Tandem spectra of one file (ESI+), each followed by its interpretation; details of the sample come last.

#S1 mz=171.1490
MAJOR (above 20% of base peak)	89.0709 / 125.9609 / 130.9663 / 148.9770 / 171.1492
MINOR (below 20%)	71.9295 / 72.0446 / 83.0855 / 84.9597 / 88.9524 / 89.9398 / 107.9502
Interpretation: Tentative composition C9H19N2O+. Some main peaks are unassigned, so the spectrum may be mixed. Elutes at 0.1 min.

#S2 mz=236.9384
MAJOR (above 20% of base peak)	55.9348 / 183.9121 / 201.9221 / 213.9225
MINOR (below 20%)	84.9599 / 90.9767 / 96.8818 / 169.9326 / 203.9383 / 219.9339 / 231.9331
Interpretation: Likely inorganic or metal-containing ion. Confidence 0.80. Elutes at 0.1 min.

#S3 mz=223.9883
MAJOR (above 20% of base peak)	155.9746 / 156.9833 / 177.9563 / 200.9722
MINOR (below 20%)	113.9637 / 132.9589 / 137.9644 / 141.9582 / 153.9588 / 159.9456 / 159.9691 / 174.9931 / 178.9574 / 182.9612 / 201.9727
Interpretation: Likely inorganic or metal-containing ion. Confidence 0.80. Elutes at 0.1 min.

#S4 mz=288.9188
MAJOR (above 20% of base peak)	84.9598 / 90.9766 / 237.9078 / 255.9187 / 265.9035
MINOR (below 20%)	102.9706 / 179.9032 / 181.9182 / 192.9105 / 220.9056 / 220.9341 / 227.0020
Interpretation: Likely inorganic or metal-containing ion. Confidence 0.80. Elutes at 0.1 min.

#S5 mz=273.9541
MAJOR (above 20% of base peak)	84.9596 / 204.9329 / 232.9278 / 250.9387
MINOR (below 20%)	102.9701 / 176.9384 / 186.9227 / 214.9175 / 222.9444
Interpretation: Likely inorganic or metal-containing ion. Confidence 0.80. Elutes at 0.1 min.

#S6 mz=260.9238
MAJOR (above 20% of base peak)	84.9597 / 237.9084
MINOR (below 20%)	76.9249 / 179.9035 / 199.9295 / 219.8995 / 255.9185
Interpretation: Likely inorganic or metal-containing ion. Confidence 0.80. Elutes at 0.1 min.

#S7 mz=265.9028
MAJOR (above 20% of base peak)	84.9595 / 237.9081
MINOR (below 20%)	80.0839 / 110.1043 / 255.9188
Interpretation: Likely inorganic or metal-containing ion. Confidence 0.80. Elutes at 0.1 min.

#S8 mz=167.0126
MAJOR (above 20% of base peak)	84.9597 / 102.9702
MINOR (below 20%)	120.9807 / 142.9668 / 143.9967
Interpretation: Likely calcium adduct ion: CaC5H7N2O2+. Confidence 0.86. Elutes at 0.1 min.

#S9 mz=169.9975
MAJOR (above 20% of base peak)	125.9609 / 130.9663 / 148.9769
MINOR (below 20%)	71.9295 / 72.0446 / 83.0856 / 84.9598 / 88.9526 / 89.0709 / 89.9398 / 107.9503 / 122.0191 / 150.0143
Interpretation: Likely inorganic or metal-containing ion. Confidence 0.80. Elutes at 0.1 min.

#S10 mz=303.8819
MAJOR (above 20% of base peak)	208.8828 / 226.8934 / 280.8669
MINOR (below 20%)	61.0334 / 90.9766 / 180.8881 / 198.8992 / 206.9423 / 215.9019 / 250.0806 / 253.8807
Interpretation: Likely inorganic or metal-containing ion. Confidence 0.80. Elutes at 0.1 min.

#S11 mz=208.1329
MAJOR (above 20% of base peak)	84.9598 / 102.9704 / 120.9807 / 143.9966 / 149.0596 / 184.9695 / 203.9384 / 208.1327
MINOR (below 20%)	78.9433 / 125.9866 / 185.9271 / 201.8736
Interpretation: Tentative composition C12H18NO2+. Some main peaks are unassigned, so the spectrum may be mixed. Elutes at 0.2 min.

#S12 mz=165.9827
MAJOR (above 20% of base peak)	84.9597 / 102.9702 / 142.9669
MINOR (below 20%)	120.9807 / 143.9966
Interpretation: Likely inorganic or metal-containing ion. Confidence 0.80. Elutes at 0.2 min.

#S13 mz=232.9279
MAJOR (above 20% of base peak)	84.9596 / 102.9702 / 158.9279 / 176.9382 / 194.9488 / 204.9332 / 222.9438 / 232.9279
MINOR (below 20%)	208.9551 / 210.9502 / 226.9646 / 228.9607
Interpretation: Likely inorganic or metal-containing ion. Confidence 0.80. Elutes at 0.2 min.

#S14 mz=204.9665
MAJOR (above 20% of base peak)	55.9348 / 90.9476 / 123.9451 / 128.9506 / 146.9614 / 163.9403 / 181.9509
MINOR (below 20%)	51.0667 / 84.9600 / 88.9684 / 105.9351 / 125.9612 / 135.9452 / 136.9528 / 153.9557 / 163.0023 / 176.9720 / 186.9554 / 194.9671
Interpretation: Likely inorganic or metal-containing ion. Confidence 0.80. Elutes at 0.2 min.

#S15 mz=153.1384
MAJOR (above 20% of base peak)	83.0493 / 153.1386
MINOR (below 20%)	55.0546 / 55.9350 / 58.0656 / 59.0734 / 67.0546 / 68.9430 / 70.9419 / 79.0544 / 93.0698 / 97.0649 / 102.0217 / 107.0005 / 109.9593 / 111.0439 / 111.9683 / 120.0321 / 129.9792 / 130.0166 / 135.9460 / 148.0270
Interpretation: Tentative composition C9H17N2+. Elutes at 0.2 min.

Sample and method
MS platform: Q Exactive
Method: Kinetex 1.3 um C18
Run type: pooled QC
Project: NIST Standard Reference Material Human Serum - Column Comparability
Keywords: GNPS, NIST, Serum, Chromatography
